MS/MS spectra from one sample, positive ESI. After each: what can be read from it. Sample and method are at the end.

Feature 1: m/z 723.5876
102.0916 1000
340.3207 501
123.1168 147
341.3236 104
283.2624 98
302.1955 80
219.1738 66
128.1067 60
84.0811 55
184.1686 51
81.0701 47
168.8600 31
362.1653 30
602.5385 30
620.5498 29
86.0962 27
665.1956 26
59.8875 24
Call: Tentative composition C42H79N2O7+. Confidence 0.76. RT 1716 s.
Annotated peaks: 81.0701 C6H9+; 84.0811 C5H10N+; 102.0916 C5H12NO+; 123.1168 C9H15+; 128.1067 C7H14NO+; 219.1738 C15H23O+; 340.3207 C21H42NO2+

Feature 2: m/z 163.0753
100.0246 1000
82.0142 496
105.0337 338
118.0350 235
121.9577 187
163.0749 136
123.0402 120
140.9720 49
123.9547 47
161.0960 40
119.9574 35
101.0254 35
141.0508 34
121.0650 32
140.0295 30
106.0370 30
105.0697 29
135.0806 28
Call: The ion is C10H11O2+. Much of the strong signal is not assigned to this ion. RT 1693 s.

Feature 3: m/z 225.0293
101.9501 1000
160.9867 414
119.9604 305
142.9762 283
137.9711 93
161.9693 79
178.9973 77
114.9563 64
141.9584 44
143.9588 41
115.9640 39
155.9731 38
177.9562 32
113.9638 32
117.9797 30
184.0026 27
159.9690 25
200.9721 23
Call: Likely inorganic or metal-containing ion. Confidence 0.80. RT 1688 s.

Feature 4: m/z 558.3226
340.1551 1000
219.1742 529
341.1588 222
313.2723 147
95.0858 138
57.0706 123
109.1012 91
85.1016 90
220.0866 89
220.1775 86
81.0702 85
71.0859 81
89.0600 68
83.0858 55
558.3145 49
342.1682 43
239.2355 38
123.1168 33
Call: Low-mass fragments fit 109.1012 C8H13+, 95.0858 C7H11+, 89.0600 C4H9O2+, 85.1016 C6H13+, 83.0858 C6H11+, 81.0702 C6H9+, 71.0859 C5H11+. RT 1690 s.

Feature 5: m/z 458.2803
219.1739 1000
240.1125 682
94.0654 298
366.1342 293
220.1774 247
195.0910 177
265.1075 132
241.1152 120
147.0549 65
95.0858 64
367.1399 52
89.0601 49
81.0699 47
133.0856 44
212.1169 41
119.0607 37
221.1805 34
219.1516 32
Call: Low-mass fragments fit 95.0858 C7H11+, 94.0654 C6H8N+. RT 1715 s.

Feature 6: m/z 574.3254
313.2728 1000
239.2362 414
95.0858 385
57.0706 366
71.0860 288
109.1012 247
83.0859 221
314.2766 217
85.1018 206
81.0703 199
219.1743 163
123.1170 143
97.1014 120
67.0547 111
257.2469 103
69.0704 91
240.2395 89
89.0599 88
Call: The ion is C25H52NO11S+. Likely class: Glycerolipids. Confidence 0.98. RT 1698 s.
Annotated peaks: 57.0706 C4H9+; 67.0547 C5H7+; 69.0704 C5H9+; 71.0860 C5H11+; 81.0703 C6H9+; 83.0859 C6H11+; 85.1018 C6H13+; 89.0599 C4H9O2+; 95.0858 C7H11+; 97.1014 C7H13+; 109.1012 C8H13+; 123.1170 C9H15+; 219.1743 C15H23O+; 257.2469 C16H33O2+

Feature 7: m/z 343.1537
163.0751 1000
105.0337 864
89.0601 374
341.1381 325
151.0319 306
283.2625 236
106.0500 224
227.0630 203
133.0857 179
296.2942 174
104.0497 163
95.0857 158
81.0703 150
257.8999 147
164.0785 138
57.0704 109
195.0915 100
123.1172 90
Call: [M+H]+ of C20H22O5; a weak lead is Di(propylene glycol) dibenzoate, CC(COCC(C)OC(=O)c1ccccc1)OC(=O)c1ccccc1 or something close to it. Confidence 0.60. RT 1712 s.
Chance of each structure for C20H22O5 [M+H]+: Di(propylene glycol) dibenzoate, CC(COCC(C)OC(=O)c1ccccc1)OC(=O)c1ccccc1, p=0.31; 2-(2-benzoyloxypropoxy)propyl benzoate, CC(COC(=O)c1ccccc1)OCC(C)OC(=O)c1ccccc1, p=0.20; 3-(3-benzoyloxypropoxy)propyl benzoate, O=C(OCCCOCCCOC(=O)c1ccccc1)c1ccccc1, p=0.10; not listed, p=0.39
Annotated peaks: 57.0704 C4H9+; 81.0703 C6H9+; 95.0857 C7H11+; 105.0337 C7H5O+; 123.1172 C9H15+; 163.0751 C10H11O2+

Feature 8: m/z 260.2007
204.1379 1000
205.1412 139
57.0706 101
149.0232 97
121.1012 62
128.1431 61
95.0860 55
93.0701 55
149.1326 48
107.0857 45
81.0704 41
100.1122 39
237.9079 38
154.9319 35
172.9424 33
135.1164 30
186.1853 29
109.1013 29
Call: Ion C17H26NO+, likely [M+H]+ of C17H25NO; structure open. Confidence 0.82. RT 1697 s.
Annotated peaks: 57.0706 C4H9+; 81.0704 C6H9+; 93.0701 C7H9+; 95.0860 C7H11+; 107.0857 C8H11+; 121.1012 C9H13+; 128.1431 C8H18N+; 149.1326 C11H17+; 204.1379 C13H18NO+

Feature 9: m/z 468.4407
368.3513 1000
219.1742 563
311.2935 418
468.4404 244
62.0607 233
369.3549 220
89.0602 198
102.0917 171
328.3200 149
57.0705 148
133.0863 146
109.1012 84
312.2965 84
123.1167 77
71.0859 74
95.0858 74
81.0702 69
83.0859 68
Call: The ion is C29H58NO3+. RT 1713 s.

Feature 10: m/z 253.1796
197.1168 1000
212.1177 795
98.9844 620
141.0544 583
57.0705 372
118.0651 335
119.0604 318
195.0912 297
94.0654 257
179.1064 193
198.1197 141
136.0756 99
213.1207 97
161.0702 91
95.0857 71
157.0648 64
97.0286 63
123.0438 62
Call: Ion C15H25O3+, likely [M+H]+ of C15H24O3; structure open. Much of the strong signal is not assigned to this ion. RT 1686 s.

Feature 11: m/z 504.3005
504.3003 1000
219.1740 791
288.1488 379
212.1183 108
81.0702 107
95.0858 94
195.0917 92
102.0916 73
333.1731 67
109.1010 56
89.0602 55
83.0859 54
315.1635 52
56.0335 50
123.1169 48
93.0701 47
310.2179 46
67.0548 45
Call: Low-mass fragments fit 123.1169 C9H15+, 109.1010 C8H13+, 102.0916 C5H12NO+, 95.0858 C7H11+, 93.0701 C7H9+, 89.0602 C4H9O2+, 83.0859 C6H11+, 81.0702 C6H9+, 67.0548 C5H7+. RT 1714 s.

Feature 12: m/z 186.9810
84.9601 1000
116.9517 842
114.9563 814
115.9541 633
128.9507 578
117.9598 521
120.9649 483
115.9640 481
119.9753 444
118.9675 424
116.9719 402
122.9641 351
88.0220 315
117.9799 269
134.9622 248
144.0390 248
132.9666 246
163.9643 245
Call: Likely inorganic or metal-containing ion. Confidence 0.80. RT 1687 s.

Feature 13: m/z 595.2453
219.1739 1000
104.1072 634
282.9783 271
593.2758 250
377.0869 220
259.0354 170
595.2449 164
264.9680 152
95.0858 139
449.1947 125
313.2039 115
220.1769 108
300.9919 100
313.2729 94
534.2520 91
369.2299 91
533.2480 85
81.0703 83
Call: Low-mass fragments fit 104.1072 C5H14NO+, 95.0858 C7H11+, 81.0703 C6H9+. RT 1692 s.

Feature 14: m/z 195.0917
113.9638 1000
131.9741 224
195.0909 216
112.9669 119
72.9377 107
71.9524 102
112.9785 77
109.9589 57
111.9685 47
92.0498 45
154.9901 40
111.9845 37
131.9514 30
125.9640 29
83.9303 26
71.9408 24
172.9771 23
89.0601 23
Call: Likely inorganic or metal-containing ion. Confidence 0.80. RT 1693 s.

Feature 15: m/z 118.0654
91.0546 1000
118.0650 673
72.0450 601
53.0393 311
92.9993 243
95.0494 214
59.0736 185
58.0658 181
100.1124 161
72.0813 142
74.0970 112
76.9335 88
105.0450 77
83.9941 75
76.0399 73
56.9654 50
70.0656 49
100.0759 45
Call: The ion is C8H8N+. RT 1703 s.

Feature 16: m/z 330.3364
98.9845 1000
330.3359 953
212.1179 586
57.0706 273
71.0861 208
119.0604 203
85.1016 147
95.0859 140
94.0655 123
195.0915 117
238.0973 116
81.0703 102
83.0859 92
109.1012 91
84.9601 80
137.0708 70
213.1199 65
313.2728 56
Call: Tentative composition C20H44NO2+. The call may need more than this one scan. Much of the strong signal is not assigned to this ion. RT 1697 s.

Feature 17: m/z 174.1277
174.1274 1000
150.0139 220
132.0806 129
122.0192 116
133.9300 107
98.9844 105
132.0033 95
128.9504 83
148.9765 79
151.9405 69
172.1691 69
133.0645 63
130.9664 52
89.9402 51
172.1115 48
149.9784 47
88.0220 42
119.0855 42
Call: Tentative composition C12H16N+. The call may need more than this one scan. RT 1686 s.

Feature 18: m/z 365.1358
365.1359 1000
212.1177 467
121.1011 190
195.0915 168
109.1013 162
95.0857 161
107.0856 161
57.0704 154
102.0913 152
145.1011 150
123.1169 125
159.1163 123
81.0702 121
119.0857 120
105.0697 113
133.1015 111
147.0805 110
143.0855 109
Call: Tentative composition C20H22NaO5+. Confidence 0.58. RT 1700 s.
Annotated peaks: 57.0704 C4H9+; 81.0702 C6H9+; 95.0857 C7H11+; 105.0697 C8H9+; 107.0856 C8H11+; 109.1013 C8H13+; 119.0857 C9H11+; 121.1011 C9H13+; 123.1169 C9H15+; 133.1015 C10H13+; 143.0855 C11H11+; 145.1011 C11H13+; 147.0805 C10H11O+; 159.1163 C12H15+; 212.1177 C13H17NaO+•; 365.1359 C20H22NaO5+ (precursor)

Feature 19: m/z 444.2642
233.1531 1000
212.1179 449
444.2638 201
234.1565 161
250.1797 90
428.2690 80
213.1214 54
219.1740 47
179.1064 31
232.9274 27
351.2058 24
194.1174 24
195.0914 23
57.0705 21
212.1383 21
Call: Formula candidates: C28H34N3O2+ 0.79. Top candidate: [M+H]+ of C28H33N3O2. If C28H34N3O2+: fragments: 250.1797 C15H24NO2+, 233.1531 C15H21O2+, 219.1740 C15H23O+, 212.1179 C13H14N3+. RT 1703 s.

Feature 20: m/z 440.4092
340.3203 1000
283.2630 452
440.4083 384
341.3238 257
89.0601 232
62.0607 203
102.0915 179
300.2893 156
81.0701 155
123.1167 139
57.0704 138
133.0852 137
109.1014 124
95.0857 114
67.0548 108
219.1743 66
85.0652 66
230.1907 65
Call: Ion C27H54NO3+, likely [M+H]+ of C27H53NO3; structure open. Confidence 0.92. RT 1715 s.
Chance of each structure for C27H53NO3 [M+H]+: CCCCCCCCCCCCCCCC(=O)OCCN1C(C)(C)CC(O)CC1(C)C (in silico), p=0.20; not listed, p=0.80
Annotated peaks: 57.0704 C4H9+; 62.0607 C2H8NO+; 67.0548 C5H7+; 81.0701 C6H9+; 85.0652 C5H9O+; 95.0857 C7H11+; 102.0915 C5H12NO+; 109.1014 C8H13+; 123.1167 C9H15+; 219.1743 C15H23O+; 230.1907 C16H24N+; 283.2630 C18H35O2+; 300.2893 C18H38NO2+; 440.4083 C27H54NO3+ (precursor)

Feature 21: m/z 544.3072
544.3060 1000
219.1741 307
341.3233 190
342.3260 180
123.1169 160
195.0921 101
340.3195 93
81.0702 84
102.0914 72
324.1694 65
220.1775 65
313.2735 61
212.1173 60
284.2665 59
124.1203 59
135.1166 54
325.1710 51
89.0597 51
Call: Low-mass fragments fit 135.1166 C10H15+, 123.1169 C9H15+, 102.0914 C5H12NO+, 89.0597 C4H9O2+, 81.0702 C6H9+. RT 1695 s.

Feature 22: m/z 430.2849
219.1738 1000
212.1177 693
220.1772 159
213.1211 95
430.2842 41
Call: Tentative composition C28H36N3O+. Confidence 0.63. RT 1713 s.
Chance of each structure for C28H35N3O [M+H]+: CC(C)(C)c1cc(CNC(=Nc2ccccc2)Nc2ccccc2)cc(C(C)(C)C)c1O (in silico), p=0.13; not listed, p=0.87
Annotated peaks: 212.1177 C13H14N3+; 219.1738 C15H23O+; 430.2842 C28H36N3O+ (precursor)

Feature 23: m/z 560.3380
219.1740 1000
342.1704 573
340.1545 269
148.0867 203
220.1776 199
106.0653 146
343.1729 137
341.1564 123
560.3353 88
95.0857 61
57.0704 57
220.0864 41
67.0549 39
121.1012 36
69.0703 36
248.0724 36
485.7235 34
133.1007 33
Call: Low-mass fragments fit 148.0867 C8H10N3+, 106.0653 C7H8N+, 95.0857 C7H11+. RT 1705 s.

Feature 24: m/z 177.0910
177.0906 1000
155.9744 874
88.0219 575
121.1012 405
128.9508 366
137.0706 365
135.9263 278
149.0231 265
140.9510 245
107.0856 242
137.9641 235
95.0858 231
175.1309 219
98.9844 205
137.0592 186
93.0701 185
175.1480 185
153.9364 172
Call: Tentative composition C11H13O2+. Much of the strong signal is not assigned to this ion. RT 1717 s.

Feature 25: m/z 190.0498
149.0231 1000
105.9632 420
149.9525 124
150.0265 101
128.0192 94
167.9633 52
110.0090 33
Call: Tentative composition C10H8NO3+. Confidence 0.53. RT 1696 s.
Annotated peaks: 149.0231 C8H5O3+

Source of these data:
Organism or sample type: Nelumbo nucifera
Mass spectrometer: Q Exactive
Study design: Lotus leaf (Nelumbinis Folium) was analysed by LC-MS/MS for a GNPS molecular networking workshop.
Sample metadata: method: Q Exactive; material: leaf
Project: Workshop molecular network
